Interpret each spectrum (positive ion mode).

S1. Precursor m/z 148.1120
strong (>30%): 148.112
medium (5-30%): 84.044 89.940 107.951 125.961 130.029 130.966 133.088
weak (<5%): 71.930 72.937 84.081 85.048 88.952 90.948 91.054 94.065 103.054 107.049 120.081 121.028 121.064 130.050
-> Tentative composition C10H14N+. This ion alone may not settle the call. tR 0.7 min.

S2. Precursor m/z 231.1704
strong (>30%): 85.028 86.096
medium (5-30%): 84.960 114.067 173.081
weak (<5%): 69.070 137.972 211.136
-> Ion C11H23N2O3+, likely [M+H]+ of C11H22N2O3; structure open. Class: Carboxylic acids and derivatives. tR 0.7 min.
Peaks: 86.096 = C5H12N+ | 85.028 = C4H5O2+ | 69.070 = C5H9+
Structure candidates for C11H22N2O3 [M+H]+, most likely first: 0.11 H-Ile-Val-OH, CCC(C)C(N)C(=O)NC(C(=O)O)C(C)C | 0.05 Leucylvaline, CC(C)CC(N)C(=O)NC(C(=O)O)C(C)C | 0.84 not listed

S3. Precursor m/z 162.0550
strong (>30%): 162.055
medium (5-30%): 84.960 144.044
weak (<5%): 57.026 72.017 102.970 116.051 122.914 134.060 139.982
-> Tentative composition C9H8NO2+. tR 0.7 min.

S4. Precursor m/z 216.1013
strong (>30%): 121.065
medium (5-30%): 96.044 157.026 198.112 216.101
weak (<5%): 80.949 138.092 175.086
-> Ion C13H14NO2+, likely [M+H]+ of C13H13NO2; structure open. tR 0.7 min.
Peaks: 216.101 = C13H14NO2+ (precursor) | 121.065 = C8H9O+ | 96.044 = C5H6NO+

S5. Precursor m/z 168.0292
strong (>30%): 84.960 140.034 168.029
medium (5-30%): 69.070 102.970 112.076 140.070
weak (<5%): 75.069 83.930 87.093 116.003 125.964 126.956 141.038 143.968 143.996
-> The ion is C7H6NO4+. This scan alone may not settle the call. tR 0.7 min.

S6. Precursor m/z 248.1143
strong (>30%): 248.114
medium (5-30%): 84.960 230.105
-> Tentative composition C11H14N5O2+. This scan alone may not settle the call. tR 0.8 min.

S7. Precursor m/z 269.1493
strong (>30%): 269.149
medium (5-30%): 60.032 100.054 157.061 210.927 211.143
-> Tentative composition C13H21N2O4+. This scan alone may not settle the call. tR 0.8 min.
Peaks: 269.149 = C13H21N2O4+ (precursor) | 211.143 = C11H19N2O2+ | 157.061 = C6H9N2O3+
Structure candidates for C13H21N2O4 [M]+, most likely first: 0.10 O=C(O)CCCCn1cc[n+](CCCCC(=O)O)c1 (in silico) | 0.90 not listed

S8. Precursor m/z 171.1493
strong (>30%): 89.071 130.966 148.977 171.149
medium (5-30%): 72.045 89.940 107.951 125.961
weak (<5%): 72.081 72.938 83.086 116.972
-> Tentative composition C9H19N2O+. Some main peaks are unassigned, so the spectrum may be mixed. tR 0.8 min.

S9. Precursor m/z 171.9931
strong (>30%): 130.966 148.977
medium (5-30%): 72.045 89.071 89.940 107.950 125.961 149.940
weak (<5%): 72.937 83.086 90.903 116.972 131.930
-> Reads as inorganic or metal-containing ion. tR 0.9 min.

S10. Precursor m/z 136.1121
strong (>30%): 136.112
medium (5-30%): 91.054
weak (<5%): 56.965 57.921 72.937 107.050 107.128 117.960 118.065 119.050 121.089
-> The ion is C9H14N+. This scan alone may not settle the call. tR 0.9 min.

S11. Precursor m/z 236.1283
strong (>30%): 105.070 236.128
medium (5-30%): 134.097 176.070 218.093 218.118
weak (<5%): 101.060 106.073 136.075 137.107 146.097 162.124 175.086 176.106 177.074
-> Ion C13H18NO3+, likely [M+H]+ of C13H17NO3; structure open. tR 0.9 min.
Peaks: 236.128 = C13H18NO3+ (precursor) | 218.118 = C13H16NO2+ | 176.070 = C10H10NO2+ | 134.097 = C9H12N+ | 105.070 = C8H9+

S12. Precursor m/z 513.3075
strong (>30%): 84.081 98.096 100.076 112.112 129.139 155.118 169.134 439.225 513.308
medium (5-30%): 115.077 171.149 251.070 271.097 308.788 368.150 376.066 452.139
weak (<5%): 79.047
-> Small ions: 169.134 C9H17N2O+, 155.118 C8H15N2O+, 129.139 C7H17N2+, 112.112 C7H14N+, 100.076 C5H10NO+, 98.096 C6H12N+, 84.081 C5H10N+. Commonly read as 84.081 (lysine or pipecolate immonium), though other structures fit. No confident formula. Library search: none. tR 1.0 min.

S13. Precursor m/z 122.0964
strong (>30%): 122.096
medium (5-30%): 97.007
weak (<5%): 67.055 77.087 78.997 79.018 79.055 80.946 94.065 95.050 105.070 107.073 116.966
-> Tentative composition C8H12N+. tR 1.0 min.

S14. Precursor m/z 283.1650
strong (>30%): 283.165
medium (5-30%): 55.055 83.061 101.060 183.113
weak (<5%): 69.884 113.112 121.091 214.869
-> Tentative composition C14H23N2O4+. tR 1.0 min.
Peaks: 283.165 = C14H23N2O4+ (precursor) | 183.113 = C9H15N2O2+ | 101.060 = C5H9O2+ | 83.061 = C4H7N2+ | 55.055 = C4H7+
Structure candidates for C14H23N2O4 [M]+, most likely first: 0.16 Cc1n(CCCCC(=O)O)cc[n+]1CCCCC(=O)O (in silico) | 0.84 not listed

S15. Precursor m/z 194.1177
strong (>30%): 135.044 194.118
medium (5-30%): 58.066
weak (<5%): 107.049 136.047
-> [M]+ of C11H16NO2; best candidate, uncertain: (4-carboxyphenyl)methyl-trimethylazanium, C[N+](C)(C)Cc1ccc(C(=O)O)cc1. tR 1.0 min.
Peaks: 194.118 = C11H16NO2+ (precursor) | 135.044 = C8H7O2+ | 107.049 = C7H7O+ | 58.066 = C3H8N+
Structure candidates for C11H16NO2 [M]+, most likely first: 0.58 (4-carboxyphenyl)methyl-trimethylazanium, C[N+](C)(C)Cc1ccc(C(=O)O)cc1 | 0.06 (3-carboxyphenyl)methyl-trimethylazanium, C[N+](C)(C)Cc1cccc(C(=O)O)c1 | 0.36 not listed

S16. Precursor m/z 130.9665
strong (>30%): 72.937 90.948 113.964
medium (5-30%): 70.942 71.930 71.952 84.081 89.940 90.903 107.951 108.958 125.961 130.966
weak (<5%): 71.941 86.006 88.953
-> Reads as inorganic or metal-containing ion. tR 1.1 min.

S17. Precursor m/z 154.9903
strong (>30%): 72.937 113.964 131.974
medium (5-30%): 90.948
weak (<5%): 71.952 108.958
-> Reads as inorganic or metal-containing ion. tR 1.1 min.

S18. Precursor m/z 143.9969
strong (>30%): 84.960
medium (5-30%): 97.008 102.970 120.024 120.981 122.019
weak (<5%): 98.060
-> Reads as inorganic or metal-containing ion. This scan alone may not settle the call. tR 1.1 min.

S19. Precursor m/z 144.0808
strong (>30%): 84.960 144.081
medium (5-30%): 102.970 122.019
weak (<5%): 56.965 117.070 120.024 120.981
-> Tentative composition C10H10N+. tR 1.2 min.

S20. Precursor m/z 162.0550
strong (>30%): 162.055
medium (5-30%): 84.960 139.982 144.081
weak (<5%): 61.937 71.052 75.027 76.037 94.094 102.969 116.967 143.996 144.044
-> The ion is C9H8NO2+. This scan alone may not settle the call. tR 1.2 min.

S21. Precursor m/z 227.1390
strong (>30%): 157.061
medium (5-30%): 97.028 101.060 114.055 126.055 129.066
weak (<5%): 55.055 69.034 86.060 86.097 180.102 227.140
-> [M+H]+ of C11H18N2O3; best candidate, uncertain: pentobarbital, CCCC(C)C1(CC)C(=O)NC(=O)NC1=O. tR 1.3 min.
Peaks: 227.140 = C11H19N2O3+ (precursor) | 157.061 = C6H9N2O3+ | 129.066 = C5H9N2O2+ | 126.055 = C6H8NO2+ | 114.055 = C5H8NO2+ | 101.060 = C5H9O2+ | 97.028 = C5H5O2+ | 55.055 = C4H7+
Structure candidates for C11H18N2O3 [M+H]+, most likely first: 0.62 pentobarbital, CCCC(C)C1(CC)C(=O)NC(=O)NC1=O | 0.14 Amobarbital, CCC1(CCC(C)C)C(=O)N=C(O)NC1=O | 0.08 5-ethyl-5-pentan-3-yl-1,3-diazinane-2,4,6-trione, CCC(CC)C1(CC)C(=O)NC(=O)NC1=O | 0.16 not listed

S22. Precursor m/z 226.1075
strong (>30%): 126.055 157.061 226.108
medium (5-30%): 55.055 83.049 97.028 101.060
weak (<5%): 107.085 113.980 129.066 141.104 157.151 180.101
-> Tentative composition C11H16NO4+. tR 1.3 min.
Peaks: 226.108 = C11H16NO4+ (precursor) | 180.101 = C10H14NO2+ | 126.055 = C6H8NO2+ | 101.060 = C5H9O2+ | 97.028 = C5H5O2+ | 83.049 = C5H7O+ | 55.055 = C4H7+
Structure candidates for C11H15NO4 [M+H]+, most likely first: 0.35 5-(3-hydroxy-2-methyl-4-oxo-1-pyridinyl)pentanoic acid, Cc1c(O)c(=O)ccn1CCCCC(=O)O | 0.65 not listed

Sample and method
Organism: Rattus
Acquired on: Q Exactive
Preparation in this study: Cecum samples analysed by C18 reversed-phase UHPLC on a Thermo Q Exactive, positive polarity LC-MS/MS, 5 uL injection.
Material: cecum
Method: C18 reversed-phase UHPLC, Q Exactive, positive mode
Study: SEED - Rat Cecum
